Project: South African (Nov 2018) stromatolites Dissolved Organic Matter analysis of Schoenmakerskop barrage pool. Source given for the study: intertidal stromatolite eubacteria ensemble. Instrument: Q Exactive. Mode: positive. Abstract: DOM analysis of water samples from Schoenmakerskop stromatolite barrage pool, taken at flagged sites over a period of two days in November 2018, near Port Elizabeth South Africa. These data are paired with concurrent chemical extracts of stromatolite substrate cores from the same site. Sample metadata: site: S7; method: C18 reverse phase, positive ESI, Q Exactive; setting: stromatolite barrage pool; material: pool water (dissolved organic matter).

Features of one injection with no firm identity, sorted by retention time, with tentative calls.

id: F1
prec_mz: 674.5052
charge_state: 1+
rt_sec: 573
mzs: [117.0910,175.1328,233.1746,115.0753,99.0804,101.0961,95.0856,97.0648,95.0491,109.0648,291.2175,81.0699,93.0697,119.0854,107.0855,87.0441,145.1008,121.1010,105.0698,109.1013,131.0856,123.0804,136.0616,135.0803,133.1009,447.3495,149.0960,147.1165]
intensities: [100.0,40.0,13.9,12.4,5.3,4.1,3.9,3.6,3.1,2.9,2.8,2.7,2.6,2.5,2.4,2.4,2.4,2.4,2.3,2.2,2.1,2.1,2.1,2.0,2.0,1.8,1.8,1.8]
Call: Tentatively PPG (11), CC(O)COC(C)COC(C)COC(C)COC(C)COC(C)COC(C)COC(C)COC(C)COC(C)COC(C)CO (C33H68O12, [M+NH4]+). (p = 0.68).
Ranked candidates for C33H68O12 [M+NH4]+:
- PPG (11), CC(O)COC(C)COC(C)COC(C)COC(C)COC(C)COC(C)COC(C)COC(C)COC(C)COC(C)CO, p=68%
- something else, p=32%
Peak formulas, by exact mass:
- m/z 233.1746 C12H25O4+
- m/z 175.1328 C9H19O3+
- m/z 117.0910 C6H13O2+
- m/z 115.0753 C6H11O2+
- m/z 101.0961 C6H13O+
- m/z 99.0804 C6H11O+

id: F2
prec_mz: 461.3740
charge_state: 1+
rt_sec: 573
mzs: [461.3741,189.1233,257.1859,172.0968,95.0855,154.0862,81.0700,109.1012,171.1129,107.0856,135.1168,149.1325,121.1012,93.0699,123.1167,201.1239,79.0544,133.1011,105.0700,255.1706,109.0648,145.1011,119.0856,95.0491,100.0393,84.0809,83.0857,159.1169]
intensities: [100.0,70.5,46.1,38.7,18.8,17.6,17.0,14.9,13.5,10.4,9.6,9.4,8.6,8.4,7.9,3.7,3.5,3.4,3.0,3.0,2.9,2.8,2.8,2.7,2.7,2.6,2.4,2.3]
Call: Likely formula C28H48N2O3 ([M+H]+, ion C28H49N2O3+). (p = 0.77).
Peak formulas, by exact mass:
- m/z 461.3741 C28H49N2O3+ precursor
- m/z 257.1859 C13H25N2O3+
- m/z 255.1706 C13H23N2O3+
- m/z 201.1239 C9H17N2O3+
- m/z 189.1233 C8H17N2O3+
- m/z 172.0968 C8H14NO3+
- m/z 171.1129 C8H15N2O2+
- m/z 154.0862 C8H12NO2+
- m/z 149.1325 C11H17+
- m/z 135.1168 C10H15+
- m/z 123.1167 C9H15+
- m/z 109.1012 C8H13+
- m/z 109.0648 C7H9O+
- m/z 107.0856 C8H11+
- m/z 105.0700 C8H9+
- m/z 95.0855 C7H11+
- m/z 93.0699 C7H9+
- m/z 81.0700 C6H9+
- m/z 79.0544 C6H7+

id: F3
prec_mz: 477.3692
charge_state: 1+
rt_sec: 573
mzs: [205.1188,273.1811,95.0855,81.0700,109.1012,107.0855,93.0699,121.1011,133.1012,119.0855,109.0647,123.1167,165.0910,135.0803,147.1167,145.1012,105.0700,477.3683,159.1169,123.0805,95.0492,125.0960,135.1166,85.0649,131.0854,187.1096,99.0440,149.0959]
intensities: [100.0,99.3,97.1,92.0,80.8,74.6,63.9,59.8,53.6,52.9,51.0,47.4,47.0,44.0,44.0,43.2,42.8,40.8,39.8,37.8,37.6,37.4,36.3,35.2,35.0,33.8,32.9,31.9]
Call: Tentative composition C28H49N2O4+. (p = 0.72).
Peak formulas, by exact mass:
- m/z 477.3683 C28H49N2O4+ precursor
- m/z 273.1811 C13H25N2O4+
- m/z 205.1188 C8H17N2O4+
- m/z 165.0910 C10H13O2+
- m/z 159.1169 C12H15+
- m/z 149.0959 C10H13O+
- m/z 147.1167 C11H15+
- m/z 135.1166 C10H15+
- m/z 131.0854 C10H11+
- m/z 125.0960 C8H13O+
- m/z 123.1167 C9H15+
- m/z 119.0855 C9H11+
- m/z 109.1012 C8H13+
- m/z 109.0647 C7H9O+
- m/z 107.0855 C8H11+
- m/z 105.0700 C8H9+
- m/z 99.0440 C5H7O2+
- m/z 95.0855 C7H11+
- m/z 95.0492 C6H7O+
- m/z 93.0699 C7H9+
- m/z 85.0649 C5H9O+
- m/z 81.0700 C6H9+

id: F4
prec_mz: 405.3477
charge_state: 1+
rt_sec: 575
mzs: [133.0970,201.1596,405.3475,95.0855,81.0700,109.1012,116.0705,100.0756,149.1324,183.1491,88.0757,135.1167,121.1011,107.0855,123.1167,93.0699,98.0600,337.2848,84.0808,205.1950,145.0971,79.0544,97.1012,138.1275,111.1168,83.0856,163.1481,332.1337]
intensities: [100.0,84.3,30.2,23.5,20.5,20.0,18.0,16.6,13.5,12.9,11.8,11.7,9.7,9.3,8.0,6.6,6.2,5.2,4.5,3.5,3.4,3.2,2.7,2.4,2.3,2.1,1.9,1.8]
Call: Formula candidates: C25H45N2O2+, score 0.78. Top candidate: [M+H]+ of C25H44N2O2. Under C25H45N2O2+: fragment formulas: 337.2848 C20H37N2O2+, 201.1596 C10H21N2O2+, 183.1491 C10H19N2O+, 149.1324 C11H17+, 135.1167 C10H15+, 123.1167 C9H15+, 116.0705 C5H10NO2+, 109.1012 C8H13+, 107.0855 C8H11+, 100.0756 C5H10NO+, 98.0600 C5H8NO+, 95.0855 C7H11+, 93.0699 C7H9+, 88.0757 C4H10NO+, 84.0808 C5H10N+, 81.0700 C6H9+.

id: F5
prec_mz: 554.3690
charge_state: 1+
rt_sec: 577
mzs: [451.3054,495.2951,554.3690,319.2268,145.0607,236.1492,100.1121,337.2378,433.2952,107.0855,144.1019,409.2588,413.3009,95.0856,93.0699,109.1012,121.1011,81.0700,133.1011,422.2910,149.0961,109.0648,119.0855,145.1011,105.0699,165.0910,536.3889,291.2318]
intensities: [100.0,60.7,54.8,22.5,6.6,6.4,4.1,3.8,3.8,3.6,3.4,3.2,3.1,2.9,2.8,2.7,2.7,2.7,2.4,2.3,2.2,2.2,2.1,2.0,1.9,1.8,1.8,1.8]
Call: Neutral losses: C3H9N to 495.2951. Formula candidates: C30H52NO8+, score 0.85. Under C30H52NO8+: main product ions: 495.2951 C27H43O8+, 451.3054 C26H43O6+, 319.2268 C20H31O3+, 236.1492 C10H22NO5+, 100.1121 C6H14N+.

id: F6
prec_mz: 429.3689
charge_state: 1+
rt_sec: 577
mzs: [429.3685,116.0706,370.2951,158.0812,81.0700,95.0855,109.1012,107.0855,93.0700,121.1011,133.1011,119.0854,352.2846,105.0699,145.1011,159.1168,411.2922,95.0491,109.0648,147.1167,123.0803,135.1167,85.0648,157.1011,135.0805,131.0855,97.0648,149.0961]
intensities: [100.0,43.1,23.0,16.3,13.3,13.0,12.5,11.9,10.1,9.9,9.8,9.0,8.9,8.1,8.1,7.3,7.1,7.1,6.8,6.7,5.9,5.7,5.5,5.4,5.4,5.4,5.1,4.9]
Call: The ion is C24H49N2O4+. This scan alone may not settle the call. (p = 0.93).
Peak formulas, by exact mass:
- m/z 429.3685 C24H49N2O4+ precursor
- m/z 370.2951 C21H40NO4+ (loss of C3H9N)
- m/z 352.2846 C21H38NO3+ (loss of C3H11NO)
- m/z 159.1168 C12H15+
- m/z 158.0812 C7H12NO3+
- m/z 157.1011 C12H13+
- m/z 149.0961 C10H13O+
- m/z 147.1167 C11H15+
- m/z 135.1167 C10H15+
- m/z 131.0855 C10H11+
- m/z 119.0854 C9H11+
- m/z 116.0706 C5H10NO2+
- m/z 109.1012 C8H13+
- m/z 109.0648 C7H9O+
- m/z 107.0855 C8H11+
- m/z 105.0699 C8H9+
- m/z 97.0648 C6H9O+
- m/z 95.0855 C7H11+
- m/z 95.0491 C6H7O+
- m/z 93.0700 C7H9+
- m/z 85.0648 C5H9O+
- m/z 81.0700 C6H9+

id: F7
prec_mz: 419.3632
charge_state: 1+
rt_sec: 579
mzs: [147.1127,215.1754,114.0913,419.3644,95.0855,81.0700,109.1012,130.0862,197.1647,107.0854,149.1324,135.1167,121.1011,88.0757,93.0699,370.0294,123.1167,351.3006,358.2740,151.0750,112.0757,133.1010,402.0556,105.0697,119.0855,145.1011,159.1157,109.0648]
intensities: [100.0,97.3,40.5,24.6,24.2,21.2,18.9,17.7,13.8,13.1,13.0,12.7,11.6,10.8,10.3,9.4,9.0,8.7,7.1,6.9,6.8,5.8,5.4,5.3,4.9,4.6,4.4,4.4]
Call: Likely formula C26H46N2O2 ([M+H]+, ion C26H47N2O2+). (p = 0.85).
Peak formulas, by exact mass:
- m/z 419.3644 C26H47N2O2+ precursor
- m/z 351.3006 C21H39N2O2+ (loss of C5H8)
- m/z 215.1754 C11H23N2O2+
- m/z 197.1647 C11H21N2O+
- m/z 151.0750 C9H11O2+
- m/z 149.1324 C11H17+
- m/z 147.1127 C6H15N2O2+
- m/z 135.1167 C10H15+
- m/z 130.0862 C6H12NO2+
- m/z 123.1167 C9H15+
- m/z 119.0855 C9H11+
- m/z 114.0913 C6H12NO+
- m/z 112.0757 C6H10NO+
- m/z 109.1012 C8H13+
- m/z 109.0648 C7H9O+
- m/z 107.0854 C8H11+
- m/z 105.0697 C8H9+
- m/z 95.0855 C7H11+
- m/z 93.0699 C7H9+
- m/z 88.0757 C4H10NO+
- m/z 81.0700 C6H9+

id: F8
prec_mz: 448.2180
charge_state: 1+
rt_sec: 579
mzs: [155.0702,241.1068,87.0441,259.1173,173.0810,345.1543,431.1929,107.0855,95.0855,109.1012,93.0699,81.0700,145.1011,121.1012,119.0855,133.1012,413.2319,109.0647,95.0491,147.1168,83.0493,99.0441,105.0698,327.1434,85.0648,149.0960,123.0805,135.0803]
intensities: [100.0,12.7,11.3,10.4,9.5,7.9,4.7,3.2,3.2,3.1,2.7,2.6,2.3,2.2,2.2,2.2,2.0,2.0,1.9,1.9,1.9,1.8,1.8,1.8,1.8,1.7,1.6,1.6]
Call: Tentatively CC1CC(=O)OC(C)CC(=O)OC(C)CC(=O)OC(C)CC(=O)OC(C)CC(=O)O1 (C20H30O10, [M+NH4]+). (p = 0.63).
Ranked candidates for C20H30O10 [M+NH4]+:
- CC1CC(=O)OC(C)CC(=O)OC(C)CC(=O)OC(C)CC(=O)OC(C)CC(=O)O1, p=63%
- CCC1OC(=O)C(CC)OC(=O)C(CC)OC(=O)C(CC)OC(=O)C(CC)OC1=O, p=3%
- something else, p=34%
Peak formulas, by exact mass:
- m/z 345.1543 C16H25O8+ (loss of C4H9NO2)
- m/z 259.1173 C12H19O6+ (loss of C8H15NO4)
- m/z 241.1068 C12H17O5+
- m/z 173.0810 C8H13O4+
- m/z 155.0702 C8H11O3+
- m/z 87.0441 C4H7O2+

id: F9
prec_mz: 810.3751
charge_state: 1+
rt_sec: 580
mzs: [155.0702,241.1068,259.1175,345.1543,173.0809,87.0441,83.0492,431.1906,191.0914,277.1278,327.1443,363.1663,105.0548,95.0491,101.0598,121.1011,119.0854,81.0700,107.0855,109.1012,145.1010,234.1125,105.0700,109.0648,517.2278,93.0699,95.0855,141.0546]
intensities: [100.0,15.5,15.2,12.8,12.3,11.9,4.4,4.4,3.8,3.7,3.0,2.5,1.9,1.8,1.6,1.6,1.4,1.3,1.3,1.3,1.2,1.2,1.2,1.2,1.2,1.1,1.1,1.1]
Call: [M+NH4]+ of C36H56O19, probably CC(O)CC(=O)OC(C)CC(=O)OC(C)CC(=O)OC(C)CC(=O)OC(C)CC(=O)OC(C)CC(=O)OC(C)CC(=O)OC(C)CC(=O)OC(C)CC(=O)O. Likely class: Carboxylic acids and derivatives. (p = 0.75).
Ranked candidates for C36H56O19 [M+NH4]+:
- CC(O)CC(=O)OC(C)CC(=O)OC(C)CC(=O)OC(C)CC(=O)OC(C)CC(=O)OC(C)CC(=O)OC(C)CC(=O)OC(C)CC(=O)OC(C)CC(=O)O, p=75%
- something else, p=25%
Peak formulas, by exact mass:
- m/z 431.1906 C20H31O10+
- m/z 345.1543 C16H25O8+
- m/z 259.1175 C12H19O6+
- m/z 241.1068 C12H17O5+
- m/z 173.0809 C8H13O4+
- m/z 155.0702 C8H11O3+
- m/z 87.0441 C4H7O2+
- m/z 83.0492 C5H7O+

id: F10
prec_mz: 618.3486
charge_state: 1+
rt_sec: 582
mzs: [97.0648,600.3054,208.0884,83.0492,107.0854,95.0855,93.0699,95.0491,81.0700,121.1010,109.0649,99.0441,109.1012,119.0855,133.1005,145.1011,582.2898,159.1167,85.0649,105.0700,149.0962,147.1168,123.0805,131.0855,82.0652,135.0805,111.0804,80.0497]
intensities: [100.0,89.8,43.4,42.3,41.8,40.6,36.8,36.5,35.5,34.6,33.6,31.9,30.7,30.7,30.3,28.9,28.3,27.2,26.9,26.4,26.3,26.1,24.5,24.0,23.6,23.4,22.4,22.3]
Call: Fragments with one fitting formula: 159.1167 C12H15+, 149.0962 C10H13O+, 147.1168 C11H15+, 131.0855 C10H11+, 119.0855 C9H11+, 111.0804 C7H11O+, 109.1012 C8H13+, 109.0649 C7H9O+, 107.0854 C8H11+, 105.0700 C8H9+, 99.0441 C5H7O2+, 97.0648 C6H9O+, 95.0855 C7H11+, 95.0491 C6H7O+, 93.0699 C7H9+, 85.0649 C5H9O+, 83.0492 C5H7O+, 82.0652 C5H8N+, 81.0700 C6H9+, 80.0497 C5H6N+.

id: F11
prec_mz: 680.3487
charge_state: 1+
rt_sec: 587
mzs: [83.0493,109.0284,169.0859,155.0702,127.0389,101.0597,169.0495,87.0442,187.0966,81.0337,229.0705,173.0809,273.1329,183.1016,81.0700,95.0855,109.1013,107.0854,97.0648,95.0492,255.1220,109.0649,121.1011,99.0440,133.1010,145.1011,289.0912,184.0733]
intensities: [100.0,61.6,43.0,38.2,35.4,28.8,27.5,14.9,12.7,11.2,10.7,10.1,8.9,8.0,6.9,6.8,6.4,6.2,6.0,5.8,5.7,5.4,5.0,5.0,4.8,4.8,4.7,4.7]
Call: Likely formula C31H50O15 ([M+NH4]+, ion C31H54NO15+). (p = 0.85).
Peak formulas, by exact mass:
- m/z 289.0912 C12H17O8+
- m/z 273.1329 C13H21O6+
- m/z 255.1220 C13H19O5+
- m/z 229.0705 C10H13O6+
- m/z 187.0966 C9H15O4+
- m/z 183.1016 C10H15O3+
- m/z 173.0809 C8H13O4+
- m/z 169.0859 C9H13O3+
- m/z 169.0495 C8H9O4+
- m/z 155.0702 C8H11O3+
- m/z 127.0389 C6H7O3+
- m/z 109.1013 C8H13+
- m/z 109.0649 C7H9O+
- m/z 109.0284 C6H5O2+
- m/z 107.0854 C8H11+
- m/z 101.0597 C5H9O2+
- m/z 99.0440 C5H7O2+
- m/z 97.0648 C6H9O+
- m/z 95.0855 C7H11+
- m/z 95.0492 C6H7O+
- m/z 87.0442 C4H7O2+
- m/z 83.0493 C5H7O+
- m/z 81.0700 C6H9+
- m/z 81.0337 C5H5O+

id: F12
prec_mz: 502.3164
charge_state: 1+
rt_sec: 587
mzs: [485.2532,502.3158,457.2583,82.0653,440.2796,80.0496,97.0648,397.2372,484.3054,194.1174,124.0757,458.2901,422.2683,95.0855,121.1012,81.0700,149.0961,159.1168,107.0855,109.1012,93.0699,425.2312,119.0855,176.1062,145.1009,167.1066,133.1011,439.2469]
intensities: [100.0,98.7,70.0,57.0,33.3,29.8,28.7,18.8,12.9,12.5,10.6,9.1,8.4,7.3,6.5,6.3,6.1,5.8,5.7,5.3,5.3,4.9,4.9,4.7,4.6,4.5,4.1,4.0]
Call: The ion is C29H44NO6+. This scan alone may not settle the call. (p = 0.93).
Peak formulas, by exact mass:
- m/z 502.3158 C29H44NO6+ precursor
- m/z 484.3054 C29H42NO5+ (loss of H2O)
- m/z 458.2901 C27H40NO5+ (loss of C2H4O)
- m/z 457.2583 C27H37O6+ (loss of C2H7N)
- m/z 440.2796 C27H38NO4+ (loss of C2H6O2)
- m/z 439.2469 C27H35O5+ (loss of C2H9NO)
- m/z 425.2312 C26H33O5+ (loss of C3H11NO)
- m/z 422.2683 C27H36NO3+ (loss of C2H8O3)
- m/z 397.2372 C25H33O4+ (loss of C4H11NO2)
- m/z 194.1174 C11H16NO2+
- m/z 176.1062 C11H14NO+
- m/z 167.1066 C10H15O2+
- m/z 159.1168 C12H15+
- m/z 149.0961 C10H13O+
- m/z 124.0757 C7H10NO+
- m/z 119.0855 C9H11+
- m/z 109.1012 C8H13+
- m/z 107.0855 C8H11+
- m/z 97.0648 C6H9O+
- m/z 95.0855 C7H11+
- m/z 93.0699 C7H9+
- m/z 82.0653 C5H8N+
- m/z 81.0700 C6H9+
- m/z 80.0496 C5H6N+

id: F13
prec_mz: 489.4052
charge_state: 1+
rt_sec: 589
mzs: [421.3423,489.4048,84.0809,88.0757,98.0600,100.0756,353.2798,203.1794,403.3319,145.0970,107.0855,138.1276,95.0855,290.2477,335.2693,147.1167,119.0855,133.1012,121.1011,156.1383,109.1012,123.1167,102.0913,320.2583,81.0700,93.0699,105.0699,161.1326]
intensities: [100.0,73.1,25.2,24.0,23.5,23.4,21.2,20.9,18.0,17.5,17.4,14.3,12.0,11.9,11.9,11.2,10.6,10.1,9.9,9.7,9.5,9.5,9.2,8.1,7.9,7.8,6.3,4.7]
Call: Tentative composition C30H53N2O3+. (p = 0.64).
Peak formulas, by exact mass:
- m/z 489.4048 C30H53N2O3+ precursor
- m/z 421.3423 C25H45N2O3+ (loss of C5H8)
- m/z 403.3319 C25H43N2O2+ (loss of C5H10O)
- m/z 353.2798 C20H37N2O3+ (loss of C10H16)
- m/z 335.2693 C20H35N2O2+ (loss of C10H18O)
- m/z 320.2583 C20H34NO2+ (loss of C10H19NO)
- m/z 290.2477 C19H32NO+ (loss of C11H21NO2)
- m/z 203.1794 C15H23+
- m/z 161.1326 C12H17+
- m/z 156.1383 C9H18NO+
- m/z 147.1167 C11H15+
- m/z 138.1276 C9H16N+
- m/z 123.1167 C9H15+
- m/z 119.0855 C9H11+
- m/z 109.1012 C8H13+
- m/z 107.0855 C8H11+
- m/z 105.0699 C8H9+
- m/z 102.0913 C5H12NO+
- m/z 100.0756 C5H10NO+
- m/z 98.0600 C5H8NO+
- m/z 95.0855 C7H11+
- m/z 93.0699 C7H9+
- m/z 88.0757 C4H10NO+
- m/z 84.0809 C5H10N+
- m/z 81.0700 C6H9+

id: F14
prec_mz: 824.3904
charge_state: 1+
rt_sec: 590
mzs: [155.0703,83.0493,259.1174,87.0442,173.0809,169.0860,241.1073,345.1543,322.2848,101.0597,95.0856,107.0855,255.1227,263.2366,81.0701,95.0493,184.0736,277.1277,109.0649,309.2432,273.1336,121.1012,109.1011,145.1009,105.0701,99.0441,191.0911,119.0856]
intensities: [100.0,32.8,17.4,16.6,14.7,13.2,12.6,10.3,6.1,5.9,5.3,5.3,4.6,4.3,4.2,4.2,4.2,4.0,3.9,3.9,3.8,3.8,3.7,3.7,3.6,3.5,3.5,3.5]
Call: Likely formula C37H58O19 ([M+NH4]+, ion C37H62NO19+). (p = 0.79).
Ranked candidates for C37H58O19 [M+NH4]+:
- COC(=O)CC(C)OC(=O)CC(C)OC(=O)CC(C)OC(=O)CC(C)OC(=O)CC(C)OC(=O)CC(C)OC(=O)CC(C)OC(=O)CC(C)OC(=O)CC(C)O (in silico), p=11%
- something else, p=89%
Peak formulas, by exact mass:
- m/z 345.1543 C16H25O8+
- m/z 263.2366 C18H31O+
- m/z 259.1174 C12H19O6+
- m/z 255.1227 C13H19O5+
- m/z 241.1073 C12H17O5+
- m/z 173.0809 C8H13O4+
- m/z 169.0860 C9H13O3+
- m/z 155.0703 C8H11O3+
- m/z 107.0855 C8H11+
- m/z 101.0597 C5H9O2+
- m/z 95.0856 C7H11+
- m/z 95.0493 C6H7O+
- m/z 87.0442 C4H7O2+
- m/z 83.0493 C5H7O+
- m/z 81.0701 C6H9+

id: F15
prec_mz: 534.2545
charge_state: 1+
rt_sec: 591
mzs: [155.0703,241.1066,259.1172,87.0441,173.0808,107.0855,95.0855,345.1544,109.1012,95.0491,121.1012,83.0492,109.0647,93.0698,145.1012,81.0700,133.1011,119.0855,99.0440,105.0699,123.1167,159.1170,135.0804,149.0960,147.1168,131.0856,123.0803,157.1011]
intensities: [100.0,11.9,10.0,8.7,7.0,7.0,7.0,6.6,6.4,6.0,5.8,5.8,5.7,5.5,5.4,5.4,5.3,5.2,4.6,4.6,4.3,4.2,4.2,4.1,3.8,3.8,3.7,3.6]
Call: Likely formula C24H36O12 ([M+NH4]+, ion C24H40NO12+). This scan alone may not settle the call. (p = 0.90).
Ranked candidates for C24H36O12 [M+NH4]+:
- CC1CC(=O)OC(C)CC(=O)OC(C)CC(=O)OC(C)CC(=O)OC(C)CC(=O)OC(C)CC(=O)O1, p=30%
- something else, p=70%
Peak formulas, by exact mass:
- m/z 345.1544 C16H25O8+ (loss of C8H15NO4)
- m/z 259.1172 C12H19O6+
- m/z 241.1066 C12H17O5+
- m/z 173.0808 C8H13O4+
- m/z 159.1170 C12H15+
- m/z 155.0703 C8H11O3+
- m/z 149.0960 C10H13O+
- m/z 123.1167 C9H15+
- m/z 119.0855 C9H11+
- m/z 109.1012 C8H13+
- m/z 109.0647 C7H9O+
- m/z 107.0855 C8H11+
- m/z 105.0699 C8H9+
- m/z 99.0440 C5H7O2+
- m/z 95.0855 C7H11+
- m/z 95.0491 C6H7O+
- m/z 93.0698 C7H9+
- m/z 87.0441 C4H7O2+
- m/z 83.0492 C5H7O+
- m/z 81.0700 C6H9+
